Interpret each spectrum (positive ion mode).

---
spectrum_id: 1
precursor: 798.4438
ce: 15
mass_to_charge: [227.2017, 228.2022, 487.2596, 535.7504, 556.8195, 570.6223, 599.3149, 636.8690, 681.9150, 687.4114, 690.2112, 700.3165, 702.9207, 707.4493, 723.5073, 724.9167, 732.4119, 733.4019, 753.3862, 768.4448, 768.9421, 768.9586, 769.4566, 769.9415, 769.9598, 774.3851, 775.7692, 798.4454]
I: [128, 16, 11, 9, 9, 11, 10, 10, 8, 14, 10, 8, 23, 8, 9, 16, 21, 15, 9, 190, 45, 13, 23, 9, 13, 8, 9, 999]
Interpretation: Reads as multiply charged ion. Another ion of the same compound would help confirm this. The spectrum may be mixed. Retention 508 s.

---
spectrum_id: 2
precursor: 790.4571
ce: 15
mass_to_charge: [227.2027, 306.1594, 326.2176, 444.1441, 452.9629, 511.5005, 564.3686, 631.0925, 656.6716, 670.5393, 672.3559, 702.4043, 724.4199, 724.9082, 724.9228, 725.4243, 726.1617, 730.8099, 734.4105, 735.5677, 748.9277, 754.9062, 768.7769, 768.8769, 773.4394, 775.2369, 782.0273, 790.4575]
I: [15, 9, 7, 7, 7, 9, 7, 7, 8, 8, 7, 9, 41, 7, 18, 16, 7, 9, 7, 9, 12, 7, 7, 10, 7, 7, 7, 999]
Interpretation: Reads as multiply charged ion. Another ion of the same compound would help confirm this. The spectrum may be mixed. Retention 510 s.

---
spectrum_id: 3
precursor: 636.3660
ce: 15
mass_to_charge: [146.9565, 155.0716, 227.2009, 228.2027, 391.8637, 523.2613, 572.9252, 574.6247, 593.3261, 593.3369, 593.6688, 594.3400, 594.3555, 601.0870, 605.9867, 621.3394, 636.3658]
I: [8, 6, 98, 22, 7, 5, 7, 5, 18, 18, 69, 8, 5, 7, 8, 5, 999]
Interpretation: Reads as multiply charged ion. Another ion of the same compound would help confirm this. The spectrum may be mixed. Retention 504 s.

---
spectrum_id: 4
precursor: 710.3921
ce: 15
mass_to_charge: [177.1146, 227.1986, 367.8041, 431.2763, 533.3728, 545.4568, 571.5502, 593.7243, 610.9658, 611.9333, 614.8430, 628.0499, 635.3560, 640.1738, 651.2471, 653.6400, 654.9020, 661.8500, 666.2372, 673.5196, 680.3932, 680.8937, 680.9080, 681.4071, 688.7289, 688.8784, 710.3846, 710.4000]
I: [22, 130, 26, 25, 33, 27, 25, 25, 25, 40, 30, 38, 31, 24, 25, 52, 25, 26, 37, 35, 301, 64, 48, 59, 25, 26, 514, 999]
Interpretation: Reads as multiply charged ion. Another ion of the same compound would help confirm this. The spectrum may be mixed. Retention 512 s.

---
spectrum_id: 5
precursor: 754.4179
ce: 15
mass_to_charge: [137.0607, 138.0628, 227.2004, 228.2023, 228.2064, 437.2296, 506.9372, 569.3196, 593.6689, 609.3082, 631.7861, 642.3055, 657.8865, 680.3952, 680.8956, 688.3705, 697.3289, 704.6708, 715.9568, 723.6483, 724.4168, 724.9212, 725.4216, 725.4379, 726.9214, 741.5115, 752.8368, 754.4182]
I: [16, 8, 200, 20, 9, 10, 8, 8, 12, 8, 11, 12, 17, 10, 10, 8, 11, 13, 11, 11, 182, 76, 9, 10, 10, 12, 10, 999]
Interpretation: Reads as multiply charged ion. Another ion of the same compound would help confirm this. The spectrum may be mixed. Retention 507 s.

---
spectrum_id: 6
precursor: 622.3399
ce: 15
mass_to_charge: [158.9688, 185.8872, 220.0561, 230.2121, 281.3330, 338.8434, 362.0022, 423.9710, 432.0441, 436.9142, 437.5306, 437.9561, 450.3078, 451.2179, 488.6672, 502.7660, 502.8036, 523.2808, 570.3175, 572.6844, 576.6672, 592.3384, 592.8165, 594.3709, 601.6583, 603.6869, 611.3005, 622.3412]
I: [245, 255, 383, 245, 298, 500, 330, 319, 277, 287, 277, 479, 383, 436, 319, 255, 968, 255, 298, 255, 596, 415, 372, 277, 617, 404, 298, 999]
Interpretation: Reads as multiply charged ion. Another ion of the same compound would help confirm this. The spectrum may be mixed. Retention 516 s.

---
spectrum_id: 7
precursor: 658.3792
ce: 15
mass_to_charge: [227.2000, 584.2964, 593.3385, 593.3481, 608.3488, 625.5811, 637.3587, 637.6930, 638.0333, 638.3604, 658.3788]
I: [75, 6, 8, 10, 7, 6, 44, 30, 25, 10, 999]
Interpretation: Reads as multiply charged ion. Another ion of the same compound would help confirm this. The spectrum may be mixed. Retention 504 s.

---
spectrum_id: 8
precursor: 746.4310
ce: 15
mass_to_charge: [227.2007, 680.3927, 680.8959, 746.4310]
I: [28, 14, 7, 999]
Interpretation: Reads as multiply charged ion. Another ion of the same compound would help confirm this. Retention 509 s.

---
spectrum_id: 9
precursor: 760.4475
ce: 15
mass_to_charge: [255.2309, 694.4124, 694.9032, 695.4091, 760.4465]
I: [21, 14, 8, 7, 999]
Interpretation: Reads as multiply charged ion. Another ion of the same compound would help confirm this. The spectrum may be mixed. Retention 539 s.

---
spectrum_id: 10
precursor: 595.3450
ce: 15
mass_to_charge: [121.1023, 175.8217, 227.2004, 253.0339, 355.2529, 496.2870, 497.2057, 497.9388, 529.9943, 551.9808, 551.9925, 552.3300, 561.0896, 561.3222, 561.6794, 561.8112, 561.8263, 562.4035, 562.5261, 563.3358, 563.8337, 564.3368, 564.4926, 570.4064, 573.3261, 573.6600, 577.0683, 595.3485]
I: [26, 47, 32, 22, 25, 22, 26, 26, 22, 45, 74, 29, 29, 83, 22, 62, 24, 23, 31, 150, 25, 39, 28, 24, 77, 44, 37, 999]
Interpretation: By mass alone: 121.1023 C9H13+. The spectrum may be mixed. Retention 528 s.

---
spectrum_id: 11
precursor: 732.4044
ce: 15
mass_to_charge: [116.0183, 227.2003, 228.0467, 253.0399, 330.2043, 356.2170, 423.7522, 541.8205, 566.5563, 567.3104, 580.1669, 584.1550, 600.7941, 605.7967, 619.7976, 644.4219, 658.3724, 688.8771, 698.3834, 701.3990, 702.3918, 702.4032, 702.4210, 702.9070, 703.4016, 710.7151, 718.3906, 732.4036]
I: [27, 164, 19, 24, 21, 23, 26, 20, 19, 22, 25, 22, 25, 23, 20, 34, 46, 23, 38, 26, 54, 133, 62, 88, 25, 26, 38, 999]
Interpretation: Reads as multiply charged ion. Another ion of the same compound would help confirm this. The spectrum may be mixed. Retention 511 s.

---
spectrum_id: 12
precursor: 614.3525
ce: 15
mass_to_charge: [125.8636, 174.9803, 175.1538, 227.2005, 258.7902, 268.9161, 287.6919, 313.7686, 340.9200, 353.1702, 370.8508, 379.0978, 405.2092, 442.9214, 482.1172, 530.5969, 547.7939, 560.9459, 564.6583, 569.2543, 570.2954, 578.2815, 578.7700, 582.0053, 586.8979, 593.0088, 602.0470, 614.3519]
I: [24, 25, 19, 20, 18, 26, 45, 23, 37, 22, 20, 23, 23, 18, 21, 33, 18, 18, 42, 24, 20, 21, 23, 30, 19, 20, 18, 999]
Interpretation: Reads as multiply charged ion. Another ion of the same compound would help confirm this. Retention 514 s.

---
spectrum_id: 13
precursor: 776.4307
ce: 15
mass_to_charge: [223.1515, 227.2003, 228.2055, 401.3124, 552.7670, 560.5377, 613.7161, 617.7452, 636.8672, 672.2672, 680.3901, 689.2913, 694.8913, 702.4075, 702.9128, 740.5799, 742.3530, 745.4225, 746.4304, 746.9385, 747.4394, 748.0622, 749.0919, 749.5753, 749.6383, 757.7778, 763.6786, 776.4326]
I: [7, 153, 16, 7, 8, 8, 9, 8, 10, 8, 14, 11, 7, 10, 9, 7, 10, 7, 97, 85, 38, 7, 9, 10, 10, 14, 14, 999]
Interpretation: Reads as multiply charged ion. Another ion of the same compound would help confirm this. The spectrum may be mixed. Retention 507 s.

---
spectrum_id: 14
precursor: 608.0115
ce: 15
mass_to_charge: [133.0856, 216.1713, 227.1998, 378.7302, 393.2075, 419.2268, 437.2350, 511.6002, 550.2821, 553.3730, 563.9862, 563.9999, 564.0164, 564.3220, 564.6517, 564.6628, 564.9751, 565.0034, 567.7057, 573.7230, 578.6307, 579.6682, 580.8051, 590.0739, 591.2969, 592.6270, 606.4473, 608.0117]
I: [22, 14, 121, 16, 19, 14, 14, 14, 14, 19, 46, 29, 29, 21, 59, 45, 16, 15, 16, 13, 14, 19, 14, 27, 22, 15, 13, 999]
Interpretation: Reads as multiply charged ion. Another ion of the same compound would help confirm this. The spectrum may be mixed. Retention 502 s.

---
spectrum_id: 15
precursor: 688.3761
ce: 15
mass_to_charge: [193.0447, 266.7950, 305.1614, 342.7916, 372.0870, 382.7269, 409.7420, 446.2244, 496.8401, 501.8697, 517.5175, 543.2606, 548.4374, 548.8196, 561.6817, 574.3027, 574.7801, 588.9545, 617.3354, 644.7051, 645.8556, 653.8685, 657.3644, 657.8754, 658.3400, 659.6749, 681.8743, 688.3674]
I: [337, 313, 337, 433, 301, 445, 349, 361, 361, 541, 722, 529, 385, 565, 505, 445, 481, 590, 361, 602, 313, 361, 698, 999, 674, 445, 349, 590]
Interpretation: Reads as multiply charged ion. Another ion of the same compound would help confirm this. The spectrum may be mixed. Retention 516 s.

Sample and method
Instrument: Waters SYNAPT G2-S
